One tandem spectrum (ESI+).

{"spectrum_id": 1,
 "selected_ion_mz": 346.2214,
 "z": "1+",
 "msms": [[102.092, 100.0, "C5H12NO+"], [346.222, 46.5, "precursor"], [123.118, 14.2], [103.096, 5.5], [322.866, 4.9], [306.208, 3.2]]}
Result: Ion C17H32NO6+, likely [M+H]+ of C17H31NO6; structure open. A better scan would help confirm this. RT = 36 s.
Possible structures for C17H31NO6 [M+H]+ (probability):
  CC1(C)CC(O)CC(C)(C)N1CCOC(=O)CCC(=O)OCCO (in silico) (13%)
  COC(=O)CC(OCCN1C(C)(C)CC(O)CC1(C)C)C(=O)OC (4%)
  not listed (83%)

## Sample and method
Listed for the study as a whole: Homo sapiens, environmental samples
Mass spectrometer: Orbitrap (Q-Exactive)
Study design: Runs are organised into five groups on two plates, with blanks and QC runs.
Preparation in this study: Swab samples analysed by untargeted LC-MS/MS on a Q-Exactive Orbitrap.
This injection: material: swab
